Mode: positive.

MsmsSpectrum(spectrum="S1", selected_ion_mz=817.5475, mzs=[817.5428, 219.1741, 564.3403, 782.5075, 688.3913, 632.3307, 346.1752, 744.4520, 217.1581, 260.1632, 203.1417, 163.1121, 576.2644, 179.1061, 800.5166, 508.2853, 470.2303, 526.2897], intensities=[999, 792, 675, 263, 252, 216, 183, 175, 156, 76, 23, 23, 23, 21, 20, 18, 13, 12], label=["precursor", "C15H23O+", "C33H46N3O5+", "C48H68N3O6+", "C40H54N3O7+", "C36H46N3O7+", "C18H24N3O4+", "C44H62N3O7+", "C15H21O+", "C16H22NO2+", "", "", "", "", "", "", "", ""])
Likely formula C48H69N3O7 ([M+NH4]+, ion C48H73N4O7+). Likely class: Benzene and substituted derivatives. tR 317 s.
Possible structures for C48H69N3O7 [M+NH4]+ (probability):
  CC(C)(C)c1cc(Cn2c(=O)n(Cc3cc(C(C)(C)C)c(O)c(C(C)(C)C)c3)c(=O)n(C(O)c3cc(C(C)(C)C)c(O)c(C(C)(C)C)c3)c2=O)cc(C(C)(C)C)c1O (in silico) 12%
  CC(C)(C)c1cc(Cn2c(=O)n(Cc3cc(C(C)(C)C)c(O)c(C(C)(C)C)c3)c(=O)n(Cc3cc(C(C)(C)C)c(O)c(C(C)(C)CO)c3)c2=O)cc(C(C)(C)C)c1O (in silico) 4%
  none of these 84%

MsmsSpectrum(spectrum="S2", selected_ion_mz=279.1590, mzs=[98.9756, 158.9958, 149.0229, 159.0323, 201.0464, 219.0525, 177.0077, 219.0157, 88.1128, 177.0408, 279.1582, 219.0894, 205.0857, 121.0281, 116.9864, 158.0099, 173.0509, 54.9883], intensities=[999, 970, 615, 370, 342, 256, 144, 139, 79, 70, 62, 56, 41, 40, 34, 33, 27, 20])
Likely calcium adduct ion: CaC10H27N2O4+. tR 319 s.

MsmsSpectrum(spectrum="S3", selected_ion_mz=723.5396, mzs=[723.5360, 664.4646, 540.4724, 146.9814, 721.2205], intensities=[999, 300, 213, 7, 5], label=["precursor", "C36H68NNaO6P+", "", "", ""])
Tentatively the lipid SM 34:2;O2 (C39H77N2O6P, [M+Na]+). tR 323 s.

MsmsSpectrum(spectrum="S4", selected_ion_mz=313.1431, mzs=[149.0236, 91.0560, 205.0848, 65.0408, 121.0230, 55.0618], intensities=[999, 525, 109, 55, 37, 25], label=["C8H5O3+", "", "C12H13O3+", "", "", ""])
[M+H]+ of C19H20O4; probably Benzyl butyl phthalate, CCCCOC(=O)c1ccccc1C(=O)OCc1ccccc1 or a near isomer. tR 326 s.
Possible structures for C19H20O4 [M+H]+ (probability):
  Benzyl butyl phthalate, CCCCOC(=O)c1ccccc1C(=O)OCc1ccccc1 45%
  none of these 55%

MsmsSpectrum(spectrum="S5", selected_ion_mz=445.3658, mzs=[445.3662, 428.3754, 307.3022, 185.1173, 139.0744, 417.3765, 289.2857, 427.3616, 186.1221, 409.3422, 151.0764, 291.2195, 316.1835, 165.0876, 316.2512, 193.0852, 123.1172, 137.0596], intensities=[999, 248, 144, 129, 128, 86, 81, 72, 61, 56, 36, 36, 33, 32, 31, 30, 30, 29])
Best ion formula, uncertain: C29H49O3+. The call may need more than this one scan. tR 329 s.

MsmsSpectrum(spectrum="S6", selected_ion_mz=801.5494, mzs=[219.1735, 801.5473, 784.5248, 728.4610, 203.1431, 798.9872], intensities=[999, 611, 233, 41, 40, 10], label=["C15H23O+", "precursor", "C48H70N3O6+", "C44H62N3O6+", "C14H19O+", ""])
[M+NH4]+ of C48H69N3O6; best candidate, uncertain: Irganox 3114, CC(C)(C)c1cc(Cn2c(=O)n(Cc3cc(C(C)(C)C)c(O)c(C(C)(C)C)c3)c(=O)n(Cc3cc(C(C)(C)C)c(O)c(C(C)(C)C)c3)c2=O)cc(C(C)(C)C)c1O. Likely class: Benzene and substituted derivatives. tR 345 s.
Possible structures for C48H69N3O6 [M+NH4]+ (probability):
  Irganox 3114, CC(C)(C)c1cc(Cn2c(=O)n(Cc3cc(C(C)(C)C)c(O)c(C(C)(C)C)c3)c(=O)n(Cc3cc(C(C)(C)C)c(O)c(C(C)(C)C)c3)c2=O)cc(C(C)(C)C)c1O 66%
  none of these 34%

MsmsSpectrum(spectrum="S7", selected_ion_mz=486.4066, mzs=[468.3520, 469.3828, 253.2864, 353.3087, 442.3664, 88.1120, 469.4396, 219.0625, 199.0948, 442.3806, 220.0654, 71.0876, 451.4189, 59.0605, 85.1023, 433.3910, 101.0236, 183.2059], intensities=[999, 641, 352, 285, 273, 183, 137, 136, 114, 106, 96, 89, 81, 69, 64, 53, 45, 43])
Neutral losses: NH3 to 469.3828. Small ions: 88.1120 C5H14N+, 59.0605 C2H7N2+. tR 353 s.

MsmsSpectrum(spectrum="S8", selected_ion_mz=738.5423, mzs=[738.5383, 597.4861, 703.5649, 184.0731, 542.4932, 666.4787, 679.4694, 679.5025, 313.2686, 725.5776, 311.2516, 623.5090, 555.5004, 666.4500, 267.2079], intensities=[999, 491, 171, 166, 77, 63, 49, 42, 29, 27, 23, 9, 9, 6, 6], label=["precursor", "", "", "C5H15NO4P+", "C36H64NO2+", "C42H67O4P+•", "C39H68O7P+", "C40H72O6P+", "", "", "", "", "", "", ""])
Best ion formula, uncertain: C42H77NO7P+. The call may need more than this one scan. tR 356 s.

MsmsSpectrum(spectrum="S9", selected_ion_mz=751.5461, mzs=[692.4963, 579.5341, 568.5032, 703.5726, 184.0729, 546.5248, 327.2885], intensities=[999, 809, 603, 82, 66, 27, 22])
Ranked ion formulas (unconfirmed): C40H80O10P+, score 0.24. tR 374 s.

MsmsSpectrum(spectrum="S10", selected_ion_mz=739.5674, mzs=[739.5674, 680.4933, 556.5007, 184.0706, 703.5698, 146.9828, 717.5876, 554.7302], intensities=[999, 281, 185, 29, 20, 11, 7, 6], label=["precursor", "C37H72NNaO6P+", "", "", "", "C4H4O4P+", "", ""])
Likely the lipid SM 35:1;O2 (C40H81N2O6P, [M+Na]+). tR 380 s.

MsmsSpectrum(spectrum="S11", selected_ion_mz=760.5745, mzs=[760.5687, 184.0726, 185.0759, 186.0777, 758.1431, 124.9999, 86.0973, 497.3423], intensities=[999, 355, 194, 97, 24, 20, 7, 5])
Likely the lipid PC 34:2 (C42H80NO8P, [M+H]+). The selected precursor is its M+2 isotope peak. tR 391 s.

MsmsSpectrum(spectrum="S12", selected_ion_mz=783.5295, mzs=[184.0724, 185.0759, 781.0619, 124.9997, 86.0972], intensities=[999, 323, 66, 48, 16], label=["C5H15NO4P+", "", "", "C2H6O4P+", ""])
Likely the lipid PC 34:6;O (C42H72NO9P, [M+NH4]+). tR 394 s.

MsmsSpectrum(spectrum="S13", selected_ion_mz=785.5383, mzs=[184.0723, 185.0758, 783.0732, 124.9997, 186.0772, 86.0970, 523.3577], intensities=[999, 351, 72, 51, 26, 18, 16], label=["C5H15NO4P+", "", "", "C2H6O4P+", "", "", ""])
Best ion formula, uncertain: C42H78N2O9P+. tR 396 s.

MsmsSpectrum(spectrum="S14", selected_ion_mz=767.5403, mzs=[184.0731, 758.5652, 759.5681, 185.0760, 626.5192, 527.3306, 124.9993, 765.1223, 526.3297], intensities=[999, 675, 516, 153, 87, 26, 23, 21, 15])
Composition C43H77NO8P+; not identified further. The selected precursor is its M+1 isotope peak. tR 403 s.

MsmsSpectrum(spectrum="S15", selected_ion_mz=658.5411, mzs=[658.5381, 337.2724, 641.5063, 361.2739, 339.2903, 623.4907, 287.2378, 269.2255, 593.3657, 203.1800, 199.1467, 285.2261, 267.2019, 123.1172, 121.1024, 147.1178, 549.4529, 119.0859], intensities=[999, 819, 367, 134, 123, 115, 86, 72, 53, 53, 22, 20, 19, 18, 18, 18, 15, 15], label=["precursor", "C21H37O3+", "", "C23H37O3+", "C21H39O3+", "", "C20H31O+", "C20H29+", "", "C15H23+", "", "", "", "", "", "", "", ""])
Best ion formula, uncertain: C41H72NO5+. tR 433 s.

MsmsSpectrum(spectrum="S16", selected_ion_mz=778.5710, mzs=[778.5706, 387.2881, 637.5502, 392.2918, 361.2730, 418.3063, 720.5844, 389.3045, 510.2999, 386.2756, 760.5550, 184.0732, 390.2733, 385.2743, 484.2821, 393.2867, 307.2997, 466.3293], intensities=[999, 253, 195, 96, 70, 49, 33, 24, 19, 17, 13, 12, 11, 10, 9, 8, 7, 7], label=["precursor", "C25H39O3+", "", "", "C23H37O3+", "C22H45NO4P+", "", "C25H41O3+", "C27H45NO6P+", "", "", "C5H15NO4P+", "", "C25H37O3+", "", "", "", ""])
Tentatively the lipid PE O-40:6 (C45H80NO7P, [M+H]+). tR 444 s.

MsmsSpectrum(spectrum="S17", selected_ion_mz=831.6899, mzs=[831.6888, 184.0733, 773.6334, 385.2691, 829.0300, 648.4714], intensities=[999, 254, 166, 7, 7, 5], label=["precursor", "C5H15NO4P+", "", "", "", ""])
Likely formula C47H95N2O7P ([M+H]+, ion C47H96N2O7P+). tR 465 s.

MsmsSpectrum(spectrum="S18", selected_ion_mz=730.5694, mzs=[730.5712, 339.2879, 392.2914, 589.5529, 462.3006, 307.3022, 294.3132, 184.0705, 466.3432, 247.2476, 135.1194, 265.2452, 123.1135, 367.3064, 289.2833, 589.5225], intensities=[999, 474, 241, 125, 43, 29, 22, 19, 14, 10, 10, 9, 7, 6, 6, 5], label=["precursor", "C21H39O3+", "C20H43NO4P+", "C39H73O3+", "C23H45NO6P+", "", "C20H40N+", "", "", "", "", "", "", "", "", ""])
Tentatively the lipid PE O-36:2 (C41H80NO7P, [M+H]+). tR 466 s.

MsmsSpectrum(spectrum="S19", selected_ion_mz=835.6635, mzs=[835.6606, 776.5882, 652.5930], intensities=[999, 227, 126], label=["precursor", "C44H84NNaO6P+", ""])
Likely formula C47H93N2O6P ([M+Na]+, ion C47H93N2NaO6P+). tR 483 s.

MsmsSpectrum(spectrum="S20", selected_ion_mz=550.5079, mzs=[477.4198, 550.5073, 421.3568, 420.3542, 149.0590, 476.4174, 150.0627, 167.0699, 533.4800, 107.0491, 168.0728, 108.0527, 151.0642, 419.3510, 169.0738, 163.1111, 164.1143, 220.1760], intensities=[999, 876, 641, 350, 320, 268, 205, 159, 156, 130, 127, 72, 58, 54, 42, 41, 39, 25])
Best ion formula, uncertain: C35H66NO3+. The selected precursor is its M+2 isotope peak. tR 491 s.

MsmsSpectrum(spectrum="S21", selected_ion_mz=546.4881, mzs=[529.4575, 259.1700, 221.1161, 473.3939, 165.0549, 147.0429, 203.1054, 277.1819, 427.2871], intensities=[999, 274, 202, 146, 126, 91, 60, 25, 12], label=["C35H61O3+", "C17H23O2+", "C13H17O3+", "", "C9H9O3+", "C9H7O2+", "C13H15O2+", "", ""])
[M+NH4]+ of C35H60O3; a weak lead is CCCCCCCCCCCCCCCCCCOC(=O)C=Cc1cc(C(C)(C)C)c(O)c(C(C)(C)C)c1 or something close to it. tR 502 s.
Possible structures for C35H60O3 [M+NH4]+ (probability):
  CCCCCCCCCCCCCCCCCCOC(=O)C=Cc1cc(C(C)(C)C)c(O)c(C(C)(C)C)c1 67%
  none of these 33%

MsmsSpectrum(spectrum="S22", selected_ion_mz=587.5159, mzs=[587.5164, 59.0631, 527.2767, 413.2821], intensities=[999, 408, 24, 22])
Best ion formula, uncertain: C37H67N2O3+. This ion alone may not settle the call. tR 503 s.

MsmsSpectrum(spectrum="S23", selected_ion_mz=835.6649, mzs=[835.6624, 776.5896, 652.5967], intensities=[999, 192, 104], label=["precursor", "C44H84NNaO6P+", ""])
Likely formula C47H93N2O6P ([M+Na]+, ion C47H93N2NaO6P+). tR 507 s.

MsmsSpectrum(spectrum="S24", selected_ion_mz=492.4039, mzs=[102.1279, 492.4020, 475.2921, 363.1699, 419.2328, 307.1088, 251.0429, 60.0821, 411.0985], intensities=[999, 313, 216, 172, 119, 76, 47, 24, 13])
Small ions: 102.1279 C6H16N+. Ranked ion formulas (unconfirmed): C30H54NO4+, score 0.10. tR 527 s.

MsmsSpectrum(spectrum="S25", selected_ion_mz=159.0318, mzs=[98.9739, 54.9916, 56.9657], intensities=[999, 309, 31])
Likely inorganic or metal-containing ion. tR 541 s.

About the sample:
Method: positive mode
Run type: pooled QC
Data set: Metabolomics Workbench ST000669 - GNPS - Characterization of Retinal Exudates in Coats Disease - lipid profile
